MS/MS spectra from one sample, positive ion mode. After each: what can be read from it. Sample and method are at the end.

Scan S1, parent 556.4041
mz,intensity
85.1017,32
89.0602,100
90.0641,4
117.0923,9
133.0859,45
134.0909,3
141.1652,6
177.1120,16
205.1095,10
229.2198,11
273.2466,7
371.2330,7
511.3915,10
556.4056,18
Ion formula probably C27H58NO10+. This scan alone may not settle the call. Retention 6.7 min.
Ranked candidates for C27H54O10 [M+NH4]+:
0.28 CCCCCCCCCCCOCCOCCOCCOCCOCCOCCOCCOCC(=O)O
0.72 something else
Fragment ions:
85.1017 C6H13+
89.0602 C4H9O2+
117.0923 C6H13O2+
133.0859 C6H13O3+
141.1652 C10H21+
177.1120 C8H17O4+
205.1095 C9H17O5+
556.4056 C27H58NO10+ (precursor)

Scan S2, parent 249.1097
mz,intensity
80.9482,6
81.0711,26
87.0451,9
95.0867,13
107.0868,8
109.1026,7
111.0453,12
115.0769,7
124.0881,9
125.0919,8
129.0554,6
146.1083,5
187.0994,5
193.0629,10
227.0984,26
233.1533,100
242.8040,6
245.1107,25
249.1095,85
Fragments with one fitting formula: 115.0769 C6H11O2+, 111.0453 C6H7O2+, 109.1026 C8H13+, 107.0868 C8H11+, 95.0867 C7H11+, 87.0451 C4H7O2+, 81.0711 C6H9+. Retention 6.8 min.

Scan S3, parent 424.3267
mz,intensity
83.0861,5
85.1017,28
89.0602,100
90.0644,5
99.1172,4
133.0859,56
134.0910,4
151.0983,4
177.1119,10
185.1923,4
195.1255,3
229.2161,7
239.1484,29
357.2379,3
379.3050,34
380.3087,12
Ion formula probably C21H46NO7+. Retention 6.8 min.
Ranked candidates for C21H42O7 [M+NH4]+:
0.13 CCCCCCCCCCOCCOCCOCCOCCOCCOC=O (in silico)
0.87 something else
Fragment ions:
83.0861 C6H11+
85.1017 C6H13+
89.0602 C4H9O2+
99.1172 C7H15+
133.0859 C6H13O3+
151.0983 C6H15O4+
177.1119 C8H17O4+
229.2161 C14H29O2+
239.1484 C10H23O6+
379.3050 C20H43O6+ loss of CH3NO

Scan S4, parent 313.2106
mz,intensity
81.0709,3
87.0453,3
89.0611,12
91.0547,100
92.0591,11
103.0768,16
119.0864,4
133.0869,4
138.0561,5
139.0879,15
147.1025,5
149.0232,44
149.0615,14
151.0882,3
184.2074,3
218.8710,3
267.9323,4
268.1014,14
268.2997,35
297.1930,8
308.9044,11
Fragments with one fitting formula: 103.0768 C5H11O2+, 91.0547 C7H7+, 89.0611 C4H9O2+. Commonly read as 91.0547 (benzyl or tropylium), though other structures fit. Retention 6.7 min.

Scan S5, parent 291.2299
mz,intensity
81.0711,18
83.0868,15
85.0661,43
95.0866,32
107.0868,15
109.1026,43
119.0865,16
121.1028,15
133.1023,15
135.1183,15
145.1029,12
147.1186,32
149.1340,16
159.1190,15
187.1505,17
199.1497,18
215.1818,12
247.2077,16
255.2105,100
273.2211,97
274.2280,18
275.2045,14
Neutral losses: H2O to 273.2211, 2 H2O to 255.2105. Formula candidates: C19H31O2+ (score 0.86, explains 80%). Assuming C19H31O2+: assigned ions: 273.2211 C19H29O+, 255.2105 C19H27+, 247.2077 C17H27O+, 215.1818 C16H23+, 149.1340 C11H17+, 147.1186 C11H15+, 145.1029 C11H13+, 135.1183 C10H15+, 133.1023 C10H13+, 121.1028 C9H13+, 119.0865 C9H11+, 109.1026 C8H13+, 107.0868 C8H11+, 95.0866 C7H11+, 85.0661 C5H9O+, 83.0868 C6H11+, 81.0711 C6H9+. Retention 6.7 min.

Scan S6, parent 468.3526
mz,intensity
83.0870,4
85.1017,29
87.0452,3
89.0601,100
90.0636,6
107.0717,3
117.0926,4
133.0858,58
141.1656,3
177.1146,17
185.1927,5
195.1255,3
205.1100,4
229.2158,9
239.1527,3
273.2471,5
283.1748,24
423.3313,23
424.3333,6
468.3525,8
Neutral losses: CH3NO to 423.3313. Fragments with one fitting formula: 89.0601 C4H9O2+, 85.1017 C6H13+. Commonly read as 89.0601 (polyethylene glycol unit), though other structures fit. Formula candidates: C23H50NO8+ (score 0.35, explains 84%). Retention 6.8 min.

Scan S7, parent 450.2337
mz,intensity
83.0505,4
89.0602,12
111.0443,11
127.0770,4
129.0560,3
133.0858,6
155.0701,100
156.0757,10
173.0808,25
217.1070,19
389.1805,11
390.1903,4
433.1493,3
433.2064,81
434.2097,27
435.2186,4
Likely 1,4,7,14,17,20-hexaoxacyclohexacosane-8,13,21,26-tetrone, O=C1CCCCC(=O)OCCOCCOC(=O)CCCCC(=O)OCCOCCO1 (C20H32O10, [M+NH4]+). Likely class: Carboxylic acids and derivatives. Retention 6.8 min.
Ranked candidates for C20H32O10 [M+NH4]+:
0.74 1,4,7,14,17,20-hexaoxacyclohexacosane-8,13,21,26-tetrone, O=C1CCCCC(=O)OCCOCCOC(=O)CCCCC(=O)OCCOCCO1
0.26 something else
Fragment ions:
89.0602 C4H9O2+
111.0443 C6H7O2+
133.0858 C6H13O3+
155.0701 C8H11O3+
173.0808 C8H13O4+
217.1070 C10H17O5+
389.1805 C18H29O9+ loss of C2H7NO
433.2064 C20H33O10+ loss of NH3

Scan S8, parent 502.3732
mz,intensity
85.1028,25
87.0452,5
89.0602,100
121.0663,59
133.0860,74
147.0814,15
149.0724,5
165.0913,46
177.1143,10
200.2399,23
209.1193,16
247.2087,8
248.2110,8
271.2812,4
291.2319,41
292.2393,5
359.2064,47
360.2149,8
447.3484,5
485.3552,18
Tentatively CCCCCCCCCc1ccc(OCCOCCOCCOCCOCCOCCO)cc1 or a related isomer (C27H48O7, [M+NH4]+). Likely class: Benzene and substituted derivatives. Retention 6.8 min.
Ranked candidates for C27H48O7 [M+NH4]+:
0.21 CCCCCCC(C)(C)c1ccc(OCCOCCOCCOCCOCCOCCO)cc1
0.14 CCCCCCCCCc1ccc(OCCOCCOCCOCCOCCOCCO)cc1
0.65 something else
Fragment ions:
85.1028 C6H13+
87.0452 C4H7O2+
121.0663 C8H9O+
147.0814 C10H11O+
165.0913 C10H13O2+
209.1193 C12H17O3+
247.2087 C17H27O+
359.2064 C18H31O7+

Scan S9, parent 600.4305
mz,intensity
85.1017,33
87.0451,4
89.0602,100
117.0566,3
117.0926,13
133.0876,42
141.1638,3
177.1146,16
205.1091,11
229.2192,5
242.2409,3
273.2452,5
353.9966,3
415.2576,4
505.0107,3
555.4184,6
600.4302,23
Ion C29H62NO11+, likely [M+NH4]+ of C29H58O11; structure open. This scan alone may not settle the call. Retention 6.7 min.
Ranked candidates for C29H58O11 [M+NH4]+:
0.12 CCCCCCCCCCCOCCOCCOCCOCCOCCOCCOCCOCCOCC(=O)O (in silico)
0.03 CCCCCCCCCCC(=O)OCCOCCOCCOCCOCCOCCOCCOCCOCCO (in silico)
0.85 something else
Fragment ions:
85.1017 C6H13+
87.0451 C4H7O2+
89.0602 C4H9O2+
117.0926 C6H13O2+
133.0876 C6H13O3+
177.1146 C11H15NO+•
205.1091 C9H17O5+
273.2452 C16H33O3+
600.4302 C29H62NO11+ (precursor)

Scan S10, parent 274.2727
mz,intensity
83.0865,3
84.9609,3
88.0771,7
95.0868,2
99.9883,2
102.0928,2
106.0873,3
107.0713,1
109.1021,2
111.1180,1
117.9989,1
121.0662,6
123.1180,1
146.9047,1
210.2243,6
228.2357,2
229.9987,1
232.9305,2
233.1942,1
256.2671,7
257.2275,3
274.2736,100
Ion formula probably C16H36NO2+. This scan alone may not settle the call. Retention 6.7 min.

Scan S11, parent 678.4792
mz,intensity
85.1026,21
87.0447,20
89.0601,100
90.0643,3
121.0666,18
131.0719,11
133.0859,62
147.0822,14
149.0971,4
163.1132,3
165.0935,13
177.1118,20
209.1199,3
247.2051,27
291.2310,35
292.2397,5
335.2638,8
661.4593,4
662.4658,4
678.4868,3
Tentatively CCCCCCCCCc1ccc(OCCOCCOCCOCCOCCOCCOCCOCCOCCOCCO)cc1 or a related isomer (C35H64O11, [M+NH4]+). Likely class: Phenol ethers. Retention 6.7 min.
Ranked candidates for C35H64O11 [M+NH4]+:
0.18 CCCCCCCCCc1ccc(OCCOCCOCCOCCOCCOCCOCCOCCOCCOCCO)cc1
0.14 CCCCCCC(C)(C)c1ccc(OCCOCCOCCOCCOCCOCCOCCOCCOCCOCCO)cc1
0.06 CC(C)CC(C)CC(C)c1ccc(OCCOCCOCCOCCOCCOCCOCCOCCOCCOCCO)cc1
0.62 something else
Fragment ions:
85.1026 C6H13+
87.0447 C4H7O2+
89.0601 C4H9O2+
121.0666 C8H9O+
131.0719 C6H11O3+
133.0859 C6H13O3+
147.0822 C10H11O+
177.1118 C8H17O4+
247.2051 C17H27O+
291.2310 C19H31O2+
678.4868 C35H68NO11+ (precursor)

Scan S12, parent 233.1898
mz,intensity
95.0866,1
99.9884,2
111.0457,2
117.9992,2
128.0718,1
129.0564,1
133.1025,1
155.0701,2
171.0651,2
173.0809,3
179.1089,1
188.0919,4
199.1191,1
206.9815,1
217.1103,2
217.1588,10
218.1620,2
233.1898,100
Ion formula probably C16H25O+. This scan alone may not settle the call. Retention 6.7 min.

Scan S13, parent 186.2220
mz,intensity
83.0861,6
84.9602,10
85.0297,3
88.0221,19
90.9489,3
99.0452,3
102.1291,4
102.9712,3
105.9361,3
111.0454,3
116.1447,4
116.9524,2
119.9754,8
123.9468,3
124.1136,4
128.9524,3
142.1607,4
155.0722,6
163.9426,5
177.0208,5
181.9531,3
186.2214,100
Ion formula C12H28N+; adduct and structure open. Possibly formed in the source. Retention 6.8 min.

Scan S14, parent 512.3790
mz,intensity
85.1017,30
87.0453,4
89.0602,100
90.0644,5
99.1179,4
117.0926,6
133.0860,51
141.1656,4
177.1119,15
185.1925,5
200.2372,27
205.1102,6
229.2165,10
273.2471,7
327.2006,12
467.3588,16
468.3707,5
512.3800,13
Neutral losses: CH3NO to 467.3588. Fragments with one fitting formula: 117.0926 C6H13O2+, 89.0602 C4H9O2+, 85.1017 C6H13+. Commonly read as 89.0602 (polyethylene glycol unit), though other structures fit. Formula candidates: C25H54NO9+ (score 0.40, explains 85%). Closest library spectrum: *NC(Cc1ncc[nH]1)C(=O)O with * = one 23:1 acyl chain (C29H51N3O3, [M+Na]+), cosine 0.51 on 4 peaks; too weak to name it. Retention 6.7 min.

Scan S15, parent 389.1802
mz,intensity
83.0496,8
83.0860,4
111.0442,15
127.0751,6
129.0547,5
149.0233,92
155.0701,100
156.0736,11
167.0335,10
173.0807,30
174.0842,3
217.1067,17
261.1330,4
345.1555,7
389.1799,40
Tentatively 1,4,7,14,17-pentaoxacyclotricosane-8,13,18,23-tetrone, O=C1CCCCC(=O)OCCOC(=O)CCCCC(=O)OCCOCCO1 (C18H28O9, [M+H]+). Retention 6.8 min.
Ranked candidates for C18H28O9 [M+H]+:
0.65 1,4,7,14,17-pentaoxacyclotricosane-8,13,18,23-tetrone, O=C1CCCCC(=O)OCCOC(=O)CCCCC(=O)OCCOCCO1
0.35 something else
Fragment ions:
83.0496 C5H7O+
111.0442 C6H7O2+
127.0751 C7H11O2+
129.0547 C6H9O3+
149.0233 C8H5O3+
155.0701 C8H11O3+
167.0335 C8H7O4+
173.0807 C8H13O4+
217.1067 C10H17O5+
261.1330 C12H21O6+
345.1555 C16H25O8+ loss of C2H4O
389.1799 C18H29O9+ (precursor)

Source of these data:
Organism: Homo sapiens
Mass spectrometer: Q Exactive
Study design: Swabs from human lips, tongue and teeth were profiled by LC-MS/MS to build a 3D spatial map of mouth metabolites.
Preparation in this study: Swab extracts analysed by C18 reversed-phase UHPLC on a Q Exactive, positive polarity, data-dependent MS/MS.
Method: C18 RP-UHPLC, Q Exactive, positive mode
Material: mouth swab
Data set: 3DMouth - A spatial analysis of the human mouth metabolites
